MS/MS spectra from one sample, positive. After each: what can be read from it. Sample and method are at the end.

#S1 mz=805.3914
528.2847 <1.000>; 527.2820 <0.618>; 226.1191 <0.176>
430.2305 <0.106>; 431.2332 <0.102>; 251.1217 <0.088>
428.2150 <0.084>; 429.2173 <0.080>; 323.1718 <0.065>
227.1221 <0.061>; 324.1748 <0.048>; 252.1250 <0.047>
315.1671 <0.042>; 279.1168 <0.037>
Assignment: C37H57N8O10S+; most likely C37H56N8O10S as [M+H]+. No structure assigned. A better scan would help confirm this. Eluted at 246 s.
Possible structures for C37H56N8O10S [M+H]+ (probability): CSCCC(N)C(=O)NC(Cc1ccccc1)C(=O)N1CCCC1C(=O)N1CCCC1C(=O)NC(CCC(N)=O)C(=O)NC(CO)C(=O)NC(C(=O)O)C(C)C (in silico) 0.15; not listed 0.85
Fragment ions: 226.1191 C10H16N3O3+

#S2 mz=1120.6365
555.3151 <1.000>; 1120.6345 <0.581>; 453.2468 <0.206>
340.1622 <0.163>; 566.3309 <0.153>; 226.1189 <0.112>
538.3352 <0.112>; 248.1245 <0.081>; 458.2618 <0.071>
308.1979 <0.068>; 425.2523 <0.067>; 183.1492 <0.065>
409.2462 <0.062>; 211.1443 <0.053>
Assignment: Ion formula probably C51H86N13O15+. This ion alone may not settle the call. Some main peaks are unassigned, so the spectrum may be mixed. Eluted at 247 s.

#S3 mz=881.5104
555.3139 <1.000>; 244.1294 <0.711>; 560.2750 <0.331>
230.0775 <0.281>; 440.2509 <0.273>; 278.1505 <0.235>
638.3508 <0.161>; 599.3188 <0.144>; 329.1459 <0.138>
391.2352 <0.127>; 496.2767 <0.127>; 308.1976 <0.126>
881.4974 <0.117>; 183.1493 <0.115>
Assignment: Not annotated. Eluted at 249 s.

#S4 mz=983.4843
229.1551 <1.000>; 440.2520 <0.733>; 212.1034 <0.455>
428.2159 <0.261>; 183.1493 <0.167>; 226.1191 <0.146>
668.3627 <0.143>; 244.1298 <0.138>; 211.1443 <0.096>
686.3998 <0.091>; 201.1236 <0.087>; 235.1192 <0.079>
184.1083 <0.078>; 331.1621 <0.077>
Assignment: C46H67N10O14+; most likely C23H33N5O7 as [2M+H]+. No structure assigned. This ion alone may not settle the call. Eluted at 249 s.
Fragment ions: 183.1493 C10H19N2O+; 184.1083 C8H14N3O2+; 201.1236 C9H17N2O3+; 211.1443 C11H19N2O2+; 212.1034 C9H14N3O3+; 226.1191 C10H16N3O3+; 229.1551 C11H21N2O3+; 235.1192 C11H15N4O2+

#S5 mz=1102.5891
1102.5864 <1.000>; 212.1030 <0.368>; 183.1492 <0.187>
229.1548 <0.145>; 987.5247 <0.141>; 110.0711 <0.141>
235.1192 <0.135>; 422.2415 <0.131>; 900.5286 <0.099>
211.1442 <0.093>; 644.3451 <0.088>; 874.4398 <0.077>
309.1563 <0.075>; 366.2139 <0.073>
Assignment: By mass alone: 110.0711 C5H8N3+. Eluted at 249 s.

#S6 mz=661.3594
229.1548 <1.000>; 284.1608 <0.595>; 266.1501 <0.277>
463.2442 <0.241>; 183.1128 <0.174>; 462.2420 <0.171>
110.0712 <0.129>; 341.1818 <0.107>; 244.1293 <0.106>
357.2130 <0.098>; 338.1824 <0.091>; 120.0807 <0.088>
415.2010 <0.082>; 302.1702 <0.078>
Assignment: By mass alone: 120.0807 C8H10N+, 110.0712 C5H8N3+. Eluted at 251 s.

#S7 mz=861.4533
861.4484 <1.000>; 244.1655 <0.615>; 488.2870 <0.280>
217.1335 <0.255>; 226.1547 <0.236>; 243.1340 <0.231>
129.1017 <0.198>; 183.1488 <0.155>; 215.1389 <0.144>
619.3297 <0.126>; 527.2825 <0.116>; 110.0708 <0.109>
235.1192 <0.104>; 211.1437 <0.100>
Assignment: By mass alone: 110.0708 C5H8N3+. Eluted at 252 s.

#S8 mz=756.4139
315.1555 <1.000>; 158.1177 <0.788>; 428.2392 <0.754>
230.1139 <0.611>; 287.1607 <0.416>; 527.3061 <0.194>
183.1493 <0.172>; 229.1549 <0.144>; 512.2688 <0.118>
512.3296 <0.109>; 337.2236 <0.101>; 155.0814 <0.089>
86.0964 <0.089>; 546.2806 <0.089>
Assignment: By mass alone: 158.1177 C8H16NO2+, 155.0814 C7H11N2O2+, 86.0964 C5H12N+. Eluted at 255 s.

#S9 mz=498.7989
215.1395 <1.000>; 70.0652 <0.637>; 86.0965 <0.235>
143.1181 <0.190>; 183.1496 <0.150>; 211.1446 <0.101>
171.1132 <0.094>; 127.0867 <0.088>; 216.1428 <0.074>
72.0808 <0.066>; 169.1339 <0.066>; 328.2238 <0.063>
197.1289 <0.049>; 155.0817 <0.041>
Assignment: By mass alone: 171.1132 C8H15N2O2+, 169.1339 C9H17N2O+, 143.1181 C7H15N2O+, 127.0867 C6H11N2O+, 86.0965 C5H12N+, 72.0808 C4H10N+, 70.0652 C4H8N+. Eluted at 256 s.

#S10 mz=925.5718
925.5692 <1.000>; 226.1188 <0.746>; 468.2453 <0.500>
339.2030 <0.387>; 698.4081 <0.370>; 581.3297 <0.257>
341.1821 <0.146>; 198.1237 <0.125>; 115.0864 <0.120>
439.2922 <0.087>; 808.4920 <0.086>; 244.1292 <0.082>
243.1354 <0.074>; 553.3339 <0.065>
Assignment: C43H77N10O12+; most likely C43H76N10O12 as [M+H]+. No structure assigned. Eluted at 258 s.
Fragment ions: 115.0864 C5H11N2O+; 198.1237 C9H16N3O2+; 226.1188 C10H16N3O3+; 243.1354 C12H15N6+; 244.1292 C10H18N3O4+; 698.4081 C32H56N7O10+; 808.4920 C38H66N9O10+; 925.5692 C43H77N10O12+ precursor

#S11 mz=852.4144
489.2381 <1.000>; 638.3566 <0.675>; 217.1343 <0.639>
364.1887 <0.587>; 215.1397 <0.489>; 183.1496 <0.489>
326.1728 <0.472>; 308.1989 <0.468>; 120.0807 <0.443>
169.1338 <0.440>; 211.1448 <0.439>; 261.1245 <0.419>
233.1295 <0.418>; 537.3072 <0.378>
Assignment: By mass alone: 169.1338 C9H17N2O+, 120.0807 C8H10N+. Eluted at 258 s.

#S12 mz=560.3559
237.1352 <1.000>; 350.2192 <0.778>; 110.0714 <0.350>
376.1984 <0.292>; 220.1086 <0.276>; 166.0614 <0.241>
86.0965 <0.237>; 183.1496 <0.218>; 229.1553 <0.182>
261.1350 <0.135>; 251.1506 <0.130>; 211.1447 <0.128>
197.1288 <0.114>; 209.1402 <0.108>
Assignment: C28H46N7O5+; most likely C28H45N7O5 as [M+H]+. No structure assigned. Eluted at 261 s.
Fragment ions: 86.0965 C5H12N+; 110.0714 C5H8N3+; 166.0614 C7H8N3O2+; 183.1496 C10H19N2O+; 197.1288 C10H17N2O2+; 209.1402 C10H17N4O+; 211.1447 C11H19N2O2+; 220.1086 C11H14N3O2+; 229.1553 C11H21N2O3+; 237.1352 C11H17N4O2+; 251.1506 C12H19N4O2+; 261.1350 C13H17N4O2+; 350.2192 C17H28N5O3+; 376.1984 C18H26N5O4+

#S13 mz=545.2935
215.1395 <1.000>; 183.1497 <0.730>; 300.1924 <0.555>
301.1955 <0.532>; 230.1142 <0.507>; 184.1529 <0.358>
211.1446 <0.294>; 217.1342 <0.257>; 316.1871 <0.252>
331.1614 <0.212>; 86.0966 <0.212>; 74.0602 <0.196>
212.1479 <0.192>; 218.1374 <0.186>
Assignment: By mass alone: 86.0966 C5H12N+, 74.0602 C3H8NO+. Eluted at 261 s.

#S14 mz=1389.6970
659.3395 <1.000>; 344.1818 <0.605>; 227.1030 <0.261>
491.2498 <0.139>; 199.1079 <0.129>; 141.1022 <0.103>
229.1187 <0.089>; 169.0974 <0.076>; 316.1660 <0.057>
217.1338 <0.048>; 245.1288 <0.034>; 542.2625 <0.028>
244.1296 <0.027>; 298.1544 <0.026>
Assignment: By mass alone: 169.0974 C8H13N2O2+, 141.1022 C7H13N2O+. Eluted at 264 s.

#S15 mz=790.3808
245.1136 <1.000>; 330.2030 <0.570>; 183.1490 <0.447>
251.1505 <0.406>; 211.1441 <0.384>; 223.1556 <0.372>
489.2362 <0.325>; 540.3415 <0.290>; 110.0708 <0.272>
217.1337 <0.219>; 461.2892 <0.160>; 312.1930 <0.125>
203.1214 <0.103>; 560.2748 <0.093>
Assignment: By mass alone: 110.0708 C5H8N3+. Eluted at 266 s.

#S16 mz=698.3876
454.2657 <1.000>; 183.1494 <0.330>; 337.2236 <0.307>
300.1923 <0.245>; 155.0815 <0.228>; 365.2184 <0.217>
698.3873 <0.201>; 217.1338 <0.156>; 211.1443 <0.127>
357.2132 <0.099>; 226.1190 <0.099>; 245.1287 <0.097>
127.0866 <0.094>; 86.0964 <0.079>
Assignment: Candidate ion formulas, none certain: C34H56N3O12+ (100% of fragment height). By mass alone: 155.0815 C7H11N2O2+, 127.0866 C6H11N2O+, 86.0964 C5H12N+. Eluted at 267 s.

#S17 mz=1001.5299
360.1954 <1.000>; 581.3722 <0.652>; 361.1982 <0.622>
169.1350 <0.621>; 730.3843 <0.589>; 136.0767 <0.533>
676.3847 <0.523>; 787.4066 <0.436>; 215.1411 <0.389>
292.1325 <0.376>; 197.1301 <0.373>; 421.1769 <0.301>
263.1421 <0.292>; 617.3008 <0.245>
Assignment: C47H73N10O14+; most likely C47H72N10O14 as [M+H]+. No structure assigned. Eluted at 268 s.
Possible structures for C47H72N10O14 [M+H]+ (probability): CC(C)CC(NC(=O)C(NC(=O)C1CCCN1C(=O)C(CCC(=O)O)NC(=O)C(CCC(N)=O)NC(=O)C(N)Cc1ccc(O)cc1)C(C)C)C(=O)NCC(=O)N1CCCC1C(=O)NC(C(=O)O)C(C)C 0.37; not listed 0.63
Fragment ions: 136.0767 C8H10NO+; 215.1411 C13H17N3+•

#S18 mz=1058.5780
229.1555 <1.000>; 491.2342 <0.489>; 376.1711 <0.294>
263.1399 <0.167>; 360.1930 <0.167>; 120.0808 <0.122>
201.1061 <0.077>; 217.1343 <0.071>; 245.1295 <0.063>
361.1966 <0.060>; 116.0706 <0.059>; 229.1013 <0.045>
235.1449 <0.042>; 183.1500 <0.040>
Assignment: By mass alone: 120.0808 C8H10N+, 116.0706 C5H10NO2+. Eluted at 269 s.

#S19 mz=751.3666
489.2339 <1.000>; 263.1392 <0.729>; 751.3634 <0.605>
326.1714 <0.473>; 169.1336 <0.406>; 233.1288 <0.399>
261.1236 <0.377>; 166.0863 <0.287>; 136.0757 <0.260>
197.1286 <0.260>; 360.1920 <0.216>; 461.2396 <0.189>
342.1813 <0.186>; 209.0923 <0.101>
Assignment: Tentatively CC(C)C(NC(=O)C1CCCN1C(=O)C(N)Cc1ccc(O)cc1)C(=O)NC(CCC(=O)O)C(=O)N1CCCC1C(=O)NC(Cc1ccccc1)C(=O)O or a related isomer (C38H50N6O10, [M+H]+). Eluted at 270 s.
Possible structures for C38H50N6O10 [M+H]+ (probability): CC(C)C(NC(=O)C1CCCN1C(=O)C(N)Cc1ccc(O)cc1)C(=O)NC(CCC(=O)O)C(=O)N1CCCC1C(=O)NC(Cc1ccccc1)C(=O)O 0.68; not listed 0.32
Fragment ions: 136.0757 C8H10NO+; 166.0863 C9H12NO2+; 169.1336 C9H17N2O+; 197.1286 C10H17N2O2+; 209.0923 C10H13N2O3+; 233.1288 C13H17N2O2+; 261.1236 C14H17N2O3+; 263.1392 C14H19N2O3+; 326.1714 C15H24N3O5+; 342.1813 C19H24N3O3+; 360.1920 C19H26N3O4+; 489.2339 C24H33N4O7+; 751.3634 C38H51N6O10+ precursor

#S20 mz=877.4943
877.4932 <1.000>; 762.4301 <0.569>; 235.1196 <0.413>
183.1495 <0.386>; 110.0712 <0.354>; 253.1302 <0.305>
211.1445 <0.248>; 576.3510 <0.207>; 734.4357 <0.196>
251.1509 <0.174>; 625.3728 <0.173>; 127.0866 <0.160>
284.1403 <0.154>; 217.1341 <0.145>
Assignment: By mass alone: 127.0866 C6H11N2O+, 110.0712 C5H8N3+. Eluted at 274 s.

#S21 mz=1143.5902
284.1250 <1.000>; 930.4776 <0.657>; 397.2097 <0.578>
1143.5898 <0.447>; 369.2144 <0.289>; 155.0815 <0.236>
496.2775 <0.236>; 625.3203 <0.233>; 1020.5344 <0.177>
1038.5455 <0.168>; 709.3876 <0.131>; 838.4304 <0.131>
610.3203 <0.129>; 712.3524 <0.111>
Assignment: By mass alone: 155.0815 C7H11N2O2+. Eluted at 275 s.

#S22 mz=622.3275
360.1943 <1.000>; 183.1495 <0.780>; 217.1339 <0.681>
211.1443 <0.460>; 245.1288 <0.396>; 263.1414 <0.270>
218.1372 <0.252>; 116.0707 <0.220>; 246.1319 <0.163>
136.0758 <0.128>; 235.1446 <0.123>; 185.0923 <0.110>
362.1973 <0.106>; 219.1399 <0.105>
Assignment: Tentatively CC(C)C(NC(=O)C(N)Cc1ccc(O)cc1)C(=O)N1CCCC1C(=O)NC(Cc1ccccc1)C(=O)N1CCCC1C(=O)O or a related isomer (C33H43N5O7, [M+H]+). Eluted at 275 s.
Possible structures for C33H43N5O7 [M+H]+ (probability): CC(C)C(NC(=O)C(N)Cc1ccc(O)cc1)C(=O)N1CCCC1C(=O)NC(Cc1ccccc1)C(=O)N1CCCC1C(=O)O 0.41; CC(C)C(N)C(=O)NC(Cc1ccc(O)cc1)C(=O)N1CCCC1C(=O)NC(Cc1ccccc1)C(=O)N1CCCC1C(=O)O (in silico) 0.08; not listed 0.51
Fragment ions: 116.0707 C5H10NO2+; 136.0758 C8H10NO+; 183.1495 C10H19N2O+; 185.0923 C8H13N2O3+; 211.1443 C11H19N2O2+; 217.1339 C13H17N2O+; 235.1446 C13H19N2O2+; 245.1288 C14H17N2O2+; 263.1414 C17H17N3+•

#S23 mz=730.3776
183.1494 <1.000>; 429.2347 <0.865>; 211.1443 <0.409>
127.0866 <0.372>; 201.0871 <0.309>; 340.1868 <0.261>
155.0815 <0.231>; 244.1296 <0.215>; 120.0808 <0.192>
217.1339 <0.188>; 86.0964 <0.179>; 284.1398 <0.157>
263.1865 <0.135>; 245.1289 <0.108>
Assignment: By mass alone: 155.0815 C7H11N2O2+, 127.0866 C6H11N2O+, 120.0808 C8H10N+, 86.0964 C5H12N+. Eluted at 275 s.

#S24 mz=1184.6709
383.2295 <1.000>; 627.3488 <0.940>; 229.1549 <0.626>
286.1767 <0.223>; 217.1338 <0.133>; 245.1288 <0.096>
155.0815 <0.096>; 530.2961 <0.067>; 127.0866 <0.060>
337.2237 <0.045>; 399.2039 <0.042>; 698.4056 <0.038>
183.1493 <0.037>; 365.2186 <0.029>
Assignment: By mass alone: 155.0815 C7H11N2O2+, 127.0866 C6H11N2O+. Eluted at 276 s.

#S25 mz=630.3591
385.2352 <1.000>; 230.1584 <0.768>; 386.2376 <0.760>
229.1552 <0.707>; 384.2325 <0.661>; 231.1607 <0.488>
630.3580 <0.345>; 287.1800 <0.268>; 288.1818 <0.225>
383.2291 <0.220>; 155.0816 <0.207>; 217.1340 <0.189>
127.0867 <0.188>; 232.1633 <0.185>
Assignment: By mass alone: 155.0816 C7H11N2O2+, 127.0867 C6H11N2O+. Eluted at 276 s.

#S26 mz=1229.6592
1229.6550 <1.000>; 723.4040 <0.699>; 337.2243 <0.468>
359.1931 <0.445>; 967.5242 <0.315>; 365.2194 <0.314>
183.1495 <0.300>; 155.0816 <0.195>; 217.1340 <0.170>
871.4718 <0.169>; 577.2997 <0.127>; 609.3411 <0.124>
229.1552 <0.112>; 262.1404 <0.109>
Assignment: By mass alone: 155.0816 C7H11N2O2+. Eluted at 277 s.

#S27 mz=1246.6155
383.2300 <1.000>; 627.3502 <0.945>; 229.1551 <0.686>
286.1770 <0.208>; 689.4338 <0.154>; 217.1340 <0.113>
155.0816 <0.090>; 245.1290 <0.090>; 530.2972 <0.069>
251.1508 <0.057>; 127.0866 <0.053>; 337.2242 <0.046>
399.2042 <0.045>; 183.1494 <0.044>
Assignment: By mass alone: 155.0816 C7H11N2O2+, 127.0866 C6H11N2O+. Eluted at 277 s.

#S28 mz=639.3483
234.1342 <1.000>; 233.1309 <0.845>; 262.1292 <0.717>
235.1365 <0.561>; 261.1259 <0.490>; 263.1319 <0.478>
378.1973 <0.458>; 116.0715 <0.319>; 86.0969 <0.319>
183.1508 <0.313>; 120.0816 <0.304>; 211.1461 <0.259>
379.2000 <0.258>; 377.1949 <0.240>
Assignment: By mass alone: 86.0969 C5H12N+. Eluted at 278 s.

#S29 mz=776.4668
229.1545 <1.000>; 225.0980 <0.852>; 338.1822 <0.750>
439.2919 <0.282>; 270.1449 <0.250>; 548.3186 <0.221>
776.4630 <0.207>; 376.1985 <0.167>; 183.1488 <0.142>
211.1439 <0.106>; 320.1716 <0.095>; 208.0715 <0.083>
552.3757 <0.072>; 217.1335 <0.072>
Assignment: No annotation. Eluted at 279 s.

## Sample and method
Species: Escherichia coli
Instrument: Orbitrap ID-X
Method: Orbitrap ID-X LC-MS/MS
Extract: XAD resin
Medium: LB
Study: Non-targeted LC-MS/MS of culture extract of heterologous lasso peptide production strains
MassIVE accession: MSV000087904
